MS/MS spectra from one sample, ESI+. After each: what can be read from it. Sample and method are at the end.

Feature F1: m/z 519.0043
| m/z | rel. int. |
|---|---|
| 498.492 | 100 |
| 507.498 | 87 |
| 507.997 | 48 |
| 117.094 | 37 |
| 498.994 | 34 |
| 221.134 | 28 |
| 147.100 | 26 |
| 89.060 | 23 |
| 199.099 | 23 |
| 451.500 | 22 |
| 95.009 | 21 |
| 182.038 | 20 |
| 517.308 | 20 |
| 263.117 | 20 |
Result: Precursor loses HF to 498.994. By mass alone: 89.060 C4H9O2+. Observed at 5.0 min.

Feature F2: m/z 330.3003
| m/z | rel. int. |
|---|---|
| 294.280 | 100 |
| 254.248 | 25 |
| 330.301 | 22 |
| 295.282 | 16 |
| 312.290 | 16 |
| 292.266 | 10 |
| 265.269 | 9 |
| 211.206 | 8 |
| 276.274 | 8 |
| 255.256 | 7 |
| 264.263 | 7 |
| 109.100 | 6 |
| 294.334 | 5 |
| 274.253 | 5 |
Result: C19H40NO3+; most likely C19H39NO3 as [M+H]+. No structure assigned. (p = 0.89). Observed at 5.1 min.

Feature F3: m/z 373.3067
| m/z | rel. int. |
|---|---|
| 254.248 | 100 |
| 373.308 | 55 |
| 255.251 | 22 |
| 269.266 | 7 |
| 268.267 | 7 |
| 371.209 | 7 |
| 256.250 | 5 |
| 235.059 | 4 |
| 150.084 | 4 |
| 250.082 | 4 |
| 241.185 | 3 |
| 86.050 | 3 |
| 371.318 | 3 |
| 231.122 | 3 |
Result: [M+H]+ of C20H40N2O4; a weak lead is CCCCCCCCCCCCCC(=O)NCCN(CCO)CC(=O)O or something close to it. Class: Carboxylic acids and derivatives. This scan alone may not settle the call. (p = 0.54). Observed at 5.2 min.
Candidates for C20H40N2O4 [M+H]+, with the chance of each: 0.54 CCCCCCCCCCCCCC(=O)NCCN(CCO)CC(=O)O; 0.46 not listed

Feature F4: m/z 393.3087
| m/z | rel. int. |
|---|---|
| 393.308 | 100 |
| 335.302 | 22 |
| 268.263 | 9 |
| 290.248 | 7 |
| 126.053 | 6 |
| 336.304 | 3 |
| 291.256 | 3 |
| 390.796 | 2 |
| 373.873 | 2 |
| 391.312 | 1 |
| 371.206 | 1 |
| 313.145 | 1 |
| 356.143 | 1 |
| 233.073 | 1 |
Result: Assigned ions: 268.263 C17H34NO+, 126.053 C4H9NNaO2+. Best ion formula, uncertain: C21H42N2NaO3+. (p = 0.51). Observed at 5.2 min.
Candidates for C21H42N2O3 [M+Na]+, with the chance of each: 0.48 Myristamidopropyl betaine, CCCCCCCCCCCCCC(=O)NCCC[N+](C)(C)CC(=O)[O-]; 0.52 not listed

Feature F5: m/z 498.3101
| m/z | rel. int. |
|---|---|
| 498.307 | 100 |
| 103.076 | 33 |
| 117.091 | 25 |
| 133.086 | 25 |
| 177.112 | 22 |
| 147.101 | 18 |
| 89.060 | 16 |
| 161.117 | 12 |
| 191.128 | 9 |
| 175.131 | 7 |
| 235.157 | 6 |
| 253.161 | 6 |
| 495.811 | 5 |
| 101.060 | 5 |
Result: Ranked ion formulas (unconfirmed): C26H44NO8+, score 0.10. By mass alone: 89.060 C4H9O2+. Observed at 5.4 min.

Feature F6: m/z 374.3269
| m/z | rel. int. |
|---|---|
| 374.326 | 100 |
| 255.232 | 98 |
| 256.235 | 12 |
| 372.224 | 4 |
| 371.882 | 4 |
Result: Best ion formula, uncertain: C21H44NO4+. (p = 0.77). Observed at 5.5 min.

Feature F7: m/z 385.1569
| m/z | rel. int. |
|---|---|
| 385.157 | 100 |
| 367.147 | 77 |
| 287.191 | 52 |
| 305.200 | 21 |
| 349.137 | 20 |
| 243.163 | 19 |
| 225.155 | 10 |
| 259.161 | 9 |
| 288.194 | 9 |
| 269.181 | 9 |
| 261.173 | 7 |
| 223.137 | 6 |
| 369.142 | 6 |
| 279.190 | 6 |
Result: Precursor loses H2O to 367.147, 2 H2O to 349.137, SO3 to 305.200. Observed at 5.7 min.

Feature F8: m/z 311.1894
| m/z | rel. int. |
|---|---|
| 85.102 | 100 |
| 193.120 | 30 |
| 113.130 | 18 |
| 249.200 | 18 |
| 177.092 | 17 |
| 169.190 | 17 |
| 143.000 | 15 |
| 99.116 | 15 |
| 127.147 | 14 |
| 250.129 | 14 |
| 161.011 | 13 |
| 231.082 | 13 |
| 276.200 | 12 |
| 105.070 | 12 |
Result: [M+H]+ of C14H30O5S; a weak lead is C12-ae1s (tentative), CCCCCCCCCCCCOCCOS(=O)(=O)O or something close to it. (p = 0.52). Observed at 5.8 min.
Candidates for C14H30O5S [M+H]+, with the chance of each: 0.52 C12-ae1s (tentative), CCCCCCCCCCCCOCCOS(=O)(=O)O; 0.48 not listed

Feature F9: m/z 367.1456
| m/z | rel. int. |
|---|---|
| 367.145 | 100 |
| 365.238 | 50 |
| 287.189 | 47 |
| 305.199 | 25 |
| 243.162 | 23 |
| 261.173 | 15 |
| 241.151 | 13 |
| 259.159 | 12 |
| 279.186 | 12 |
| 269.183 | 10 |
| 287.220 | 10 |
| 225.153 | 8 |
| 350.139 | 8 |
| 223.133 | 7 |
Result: Precursor loses SO3 to 287.189. Observed at 5.8 min.

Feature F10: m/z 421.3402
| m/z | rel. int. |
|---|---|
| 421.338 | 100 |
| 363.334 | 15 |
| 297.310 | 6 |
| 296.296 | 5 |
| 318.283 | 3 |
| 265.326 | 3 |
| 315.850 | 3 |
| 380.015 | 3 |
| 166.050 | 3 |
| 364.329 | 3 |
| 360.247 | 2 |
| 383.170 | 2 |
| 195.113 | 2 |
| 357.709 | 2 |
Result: The ion is C23H46N2NaO3+. This ion alone may not settle the call. Observed at 5.9 min.

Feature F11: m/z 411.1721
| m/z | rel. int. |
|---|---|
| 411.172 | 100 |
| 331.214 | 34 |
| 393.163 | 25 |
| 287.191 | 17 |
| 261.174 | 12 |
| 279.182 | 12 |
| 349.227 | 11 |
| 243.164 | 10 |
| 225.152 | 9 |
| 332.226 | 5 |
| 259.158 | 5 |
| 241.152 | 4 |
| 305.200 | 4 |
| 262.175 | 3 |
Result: Ranked ion formulas (unconfirmed): C23H27N2O3S+, score 0.13. Precursor loses H2O to 393.163, SO3 to 331.214. Observed at 5.9 min.

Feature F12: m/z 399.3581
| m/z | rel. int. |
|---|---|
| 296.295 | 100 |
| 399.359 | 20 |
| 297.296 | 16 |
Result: Likely pendecamaine, CCCCCCCCCCCCCCCC(=O)NCCC[N+](C)(C)CC(=O)[O-] or a close isomer (C23H46N2O3, [M+H]+). Class: Carboxylic acids and derivatives. (p = 0.72). Observed at 5.9 min.
Candidates for C23H46N2O3 [M+H]+, with the chance of each: 0.72 pendecamaine, CCCCCCCCCCCCCCCC(=O)NCCC[N+](C)(C)CC(=O)[O-]; 0.28 not listed

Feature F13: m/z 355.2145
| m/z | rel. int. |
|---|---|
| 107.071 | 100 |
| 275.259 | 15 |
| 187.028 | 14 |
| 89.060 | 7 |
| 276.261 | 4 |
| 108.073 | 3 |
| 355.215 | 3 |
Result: Likely 2-(2-dodecoxyethoxy)ethyl hydrogen sulfate, CCCCCCCCCCCCOCCOCCOS(=O)(=O)O or a close isomer (C16H34O6S, [M+H]+). Class: Organic sulfuric acids and derivatives. (p = 0.76). Observed at 5.9 min.
Candidates for C16H34O6S [M+H]+, with the chance of each: 0.76 2-(2-dodecoxyethoxy)ethyl hydrogen sulfate, CCCCCCCCCCCCOCCOCCOS(=O)(=O)O; 0.24 not listed

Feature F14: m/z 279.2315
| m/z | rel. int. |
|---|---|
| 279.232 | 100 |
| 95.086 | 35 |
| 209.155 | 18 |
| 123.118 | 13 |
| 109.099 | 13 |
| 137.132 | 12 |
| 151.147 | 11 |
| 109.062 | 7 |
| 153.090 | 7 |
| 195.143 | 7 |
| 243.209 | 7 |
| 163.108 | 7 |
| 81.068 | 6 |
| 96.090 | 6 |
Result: Fragments: 209.155 C13H21O2+, 95.086 C7H11+. The ion is C18H31O2+. Class: Fatty Acyls. (p = 1.00). Observed at 5.9 min.

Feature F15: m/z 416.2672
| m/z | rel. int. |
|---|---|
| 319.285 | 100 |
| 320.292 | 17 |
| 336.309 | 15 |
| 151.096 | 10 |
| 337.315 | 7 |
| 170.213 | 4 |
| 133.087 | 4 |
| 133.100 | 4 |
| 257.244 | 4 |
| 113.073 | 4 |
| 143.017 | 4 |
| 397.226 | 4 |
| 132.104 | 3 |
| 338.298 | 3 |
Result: Assigned ions: 319.285 C18H39O4+, 151.096 C6H15O4+. [M+NH4]+ of C18H38O7S; a weak lead is 2-[2-(2-dodecoxyethoxy)ethoxy]ethyl hydrogen sulfate, CCCCCCCCCCCCOCCOCCOCCOS(=O)(=O)O or something close to it. (p = 0.61). Observed at 6.0 min.
Candidates for C18H38O7S [M+NH4]+, with the chance of each: 0.61 2-[2-(2-dodecoxyethoxy)ethoxy]ethyl hydrogen sulfate, CCCCCCCCCCCCOCCOCCOCCOS(=O)(=O)O; 0.39 not listed

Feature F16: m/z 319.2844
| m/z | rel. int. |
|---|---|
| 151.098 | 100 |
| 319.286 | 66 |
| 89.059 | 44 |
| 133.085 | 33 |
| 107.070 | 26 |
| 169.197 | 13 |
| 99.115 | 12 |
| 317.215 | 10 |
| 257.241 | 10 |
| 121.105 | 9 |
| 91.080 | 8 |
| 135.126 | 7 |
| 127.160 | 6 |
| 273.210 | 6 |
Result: C18H39O4+; most likely C18H38O4 as [M+H]+. No structure assigned. This scan alone may not settle the call. (p = 0.90). Observed at 6.1 min.
Candidates for C18H38O4 [M+H]+, with the chance of each: 0.30 Triethylene Glycol Monododecyl Ether, CCCCCCCCCCCCOCCOCCOCCO; 0.70 not listed

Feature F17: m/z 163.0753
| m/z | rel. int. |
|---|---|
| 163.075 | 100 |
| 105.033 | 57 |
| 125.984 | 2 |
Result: C10H11O2+; most likely C10H10O2 as [M+H]+. No structure assigned. (p = 0.78). Observed at 6.1 min.
Candidates for C10H10O2 [M+H]+, with the chance of each: 0.34 Allyl benzoate, C=CCOC(=O)c1ccccc1; 0.09 Benzoylacetone, CC(=O)CC(=O)c1ccccc1; 0.04 cyclopropyl benzoate, O=C(OC1CC1)c1ccccc1; 0.53 not listed

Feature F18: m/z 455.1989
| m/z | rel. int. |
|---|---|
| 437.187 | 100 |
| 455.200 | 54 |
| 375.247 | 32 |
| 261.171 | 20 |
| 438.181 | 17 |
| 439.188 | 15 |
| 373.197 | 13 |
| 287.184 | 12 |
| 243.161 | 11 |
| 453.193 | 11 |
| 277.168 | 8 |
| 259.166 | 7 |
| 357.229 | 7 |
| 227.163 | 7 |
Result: Ranked ion formulas (unconfirmed): C25H31N2O4S+, score 0.16; C18H36N2O7PS+, score 0.16. Precursor loses H2O to 437.187. Observed at 6.1 min.

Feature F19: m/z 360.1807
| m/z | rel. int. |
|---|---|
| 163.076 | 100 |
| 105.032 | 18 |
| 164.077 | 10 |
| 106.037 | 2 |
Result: [M+NH4]+ of C20H22O5; best candidate, uncertain: Di(propylene glycol) dibenzoate, CC(COCC(C)OC(=O)c1ccccc1)OC(=O)c1ccccc1. Class: Benzene and substituted derivatives. (p = 0.63). Observed at 6.1 min.
Candidates for C20H22O5 [M+NH4]+, with the chance of each: 0.63 Di(propylene glycol) dibenzoate, CC(COCC(C)OC(=O)c1ccccc1)OC(=O)c1ccccc1; 0.14 2-(2-benzoyloxypropoxy)propyl benzoate, CC(COC(=O)c1ccccc1)OCC(C)OC(=O)c1ccccc1; 0.06 2-(1-benzoyloxypropan-2-yloxy)propyl benzoate, CC(COC(=O)c1ccccc1)OC(C)COC(=O)c1ccccc1; 0.04 3-(3-benzoyloxypropoxy)propyl benzoate, O=C(OCCCOCCCOC(=O)c1ccccc1)c1ccccc1; 0.13 not listed

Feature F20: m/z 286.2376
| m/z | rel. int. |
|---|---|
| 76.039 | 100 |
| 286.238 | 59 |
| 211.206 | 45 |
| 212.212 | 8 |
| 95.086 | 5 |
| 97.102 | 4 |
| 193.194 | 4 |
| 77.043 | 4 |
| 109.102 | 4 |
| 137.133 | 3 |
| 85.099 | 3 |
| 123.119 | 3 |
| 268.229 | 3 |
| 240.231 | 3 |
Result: Likely Gly-C14:0, CCCCCCCCCCCCCC(=O)NCC(=O)O or a close isomer (C16H31NO3, [M+H]+). Class: Carboxylic acids and derivatives. (p = 0.87). Observed at 6.2 min.
Candidates for C16H31NO3 [M+H]+, with the chance of each: 0.87 Gly-C14:0, CCCCCCCCCCCCCC(=O)NCC(=O)O; 0.13 not listed

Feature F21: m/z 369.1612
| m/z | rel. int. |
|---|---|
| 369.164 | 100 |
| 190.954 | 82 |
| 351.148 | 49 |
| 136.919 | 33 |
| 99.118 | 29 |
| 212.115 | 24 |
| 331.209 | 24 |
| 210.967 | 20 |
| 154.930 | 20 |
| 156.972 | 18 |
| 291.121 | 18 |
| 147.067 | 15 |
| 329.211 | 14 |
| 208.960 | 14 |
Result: Precursor loses H2O to 351.148. By mass alone: 99.118 C7H15+. Observed at 6.2 min.

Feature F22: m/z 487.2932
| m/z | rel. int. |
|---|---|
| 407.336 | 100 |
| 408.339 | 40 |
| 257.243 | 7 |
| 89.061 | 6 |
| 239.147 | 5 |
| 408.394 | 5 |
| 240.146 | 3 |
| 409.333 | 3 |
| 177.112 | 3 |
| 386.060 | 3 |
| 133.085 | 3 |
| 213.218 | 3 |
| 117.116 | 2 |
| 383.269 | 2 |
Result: Best ion formula, uncertain: C22H47O9S+. This ion alone may not settle the call. (p = 0.70). Observed at 6.2 min.

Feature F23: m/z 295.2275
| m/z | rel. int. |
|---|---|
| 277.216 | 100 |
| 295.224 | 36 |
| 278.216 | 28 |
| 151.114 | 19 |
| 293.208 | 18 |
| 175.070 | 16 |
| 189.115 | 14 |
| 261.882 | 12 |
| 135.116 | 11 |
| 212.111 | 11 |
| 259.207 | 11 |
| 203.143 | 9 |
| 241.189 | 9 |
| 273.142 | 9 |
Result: Assigned ions: 277.216 C18H29O2+, 259.207 C18H27O+, 135.116 C10H15+. C18H31O3+; most likely C18H30O3 as [M+H]+. No structure assigned. (p = 0.77). Observed at 6.2 min.
Candidates for C18H30O3 [M+H]+, with the chance of each: 0.16 OPC-8, CCC=CCC1C(=O)CCC1CCCCCCCC(=O)O; 0.06 8-((1R,5S)-2-oxo-5-pentylcyclopent-3-en-1-yl)octanoic acid, CCCCCC1C=CC(=O)C1CCCCCCCC(=O)O; 0.78 not listed

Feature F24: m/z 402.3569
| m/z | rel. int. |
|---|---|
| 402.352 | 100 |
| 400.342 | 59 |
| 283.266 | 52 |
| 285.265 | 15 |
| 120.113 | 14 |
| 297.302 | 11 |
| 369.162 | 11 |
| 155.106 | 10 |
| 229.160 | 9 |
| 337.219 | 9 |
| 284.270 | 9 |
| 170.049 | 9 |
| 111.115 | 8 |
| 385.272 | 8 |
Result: Ranked ion formulas (unconfirmed): C23H48NO4+, score 0.46. By mass alone: 120.113 C4H14N3O+. Observed at 6.2 min.

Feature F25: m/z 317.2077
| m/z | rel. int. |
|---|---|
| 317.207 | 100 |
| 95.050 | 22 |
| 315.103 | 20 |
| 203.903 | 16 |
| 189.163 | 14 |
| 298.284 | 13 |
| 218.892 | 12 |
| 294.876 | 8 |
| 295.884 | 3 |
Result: The ion is C18H30NaO3+. This ion alone may not settle the call. Observed at 6.2 min.

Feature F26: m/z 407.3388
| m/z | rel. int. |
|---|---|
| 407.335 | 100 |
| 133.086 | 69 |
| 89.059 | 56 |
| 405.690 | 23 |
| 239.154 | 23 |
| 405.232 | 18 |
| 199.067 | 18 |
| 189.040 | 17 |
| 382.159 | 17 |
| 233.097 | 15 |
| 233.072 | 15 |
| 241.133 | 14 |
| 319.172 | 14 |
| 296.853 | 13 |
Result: The ion is C22H47O6+. This scan alone may not settle the call. Observed at 6.2 min.

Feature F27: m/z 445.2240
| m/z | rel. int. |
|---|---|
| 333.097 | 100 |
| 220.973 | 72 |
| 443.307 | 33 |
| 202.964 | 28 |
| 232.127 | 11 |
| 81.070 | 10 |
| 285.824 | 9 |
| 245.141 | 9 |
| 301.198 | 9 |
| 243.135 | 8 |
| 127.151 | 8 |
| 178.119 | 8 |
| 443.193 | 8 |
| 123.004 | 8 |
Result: [M+Na]+ of C20H38O7S; best candidate, uncertain: Docusate, CCCCC(CC)COC(=O)CC(C(=O)OCC(CC)CCCC)S(=O)(=O)O. This scan alone may not settle the call. (p = 0.55). Observed at 6.3 min.
Candidates for C20H38O7S [M+Na]+, with the chance of each: 0.55 Docusate, CCCCC(CC)COC(=O)CC(C(=O)OCC(CC)CCCC)S(=O)(=O)O; 0.04 1,4-dioctoxy-1,4-dioxobutane-2-sulfonic acid, CCCCCCCCOC(=O)CC(C(=O)OCCCCCCCC)S(=O)(=O)O; 0.41 not listed

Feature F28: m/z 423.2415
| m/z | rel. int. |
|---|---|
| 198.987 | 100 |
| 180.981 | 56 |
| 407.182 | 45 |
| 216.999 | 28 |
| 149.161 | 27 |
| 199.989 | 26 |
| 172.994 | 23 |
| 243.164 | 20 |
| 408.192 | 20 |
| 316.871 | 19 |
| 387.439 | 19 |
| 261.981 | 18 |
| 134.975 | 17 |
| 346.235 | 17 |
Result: Peaks explained: 180.981 C4H5O6S+, 134.975 C3H3O4S+. Best ion formula, uncertain: C20H39O7S+. Observed at 6.3 min.

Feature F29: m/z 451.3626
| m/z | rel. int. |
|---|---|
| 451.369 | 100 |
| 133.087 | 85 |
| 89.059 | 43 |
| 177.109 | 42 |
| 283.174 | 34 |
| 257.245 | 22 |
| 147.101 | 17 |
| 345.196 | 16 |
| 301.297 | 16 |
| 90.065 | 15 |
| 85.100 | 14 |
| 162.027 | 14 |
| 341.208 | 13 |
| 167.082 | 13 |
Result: Fragments: 283.174 C12H27O7+, 147.101 C7H15O3+. Best ion formula, uncertain: C24H51O7+. Observed at 6.3 min.

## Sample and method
Source: Homo sapiens
Mass spectrometer: maXis
Study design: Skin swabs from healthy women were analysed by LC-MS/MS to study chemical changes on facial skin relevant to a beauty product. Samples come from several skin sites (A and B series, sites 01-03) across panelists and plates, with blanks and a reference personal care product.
Material: facial skin swab
Extract: ethanol-water 1:1
Method: C18 reverse phase, ESI positive, maXis
Clinical group: healthy
Study: Shiseido skin samples
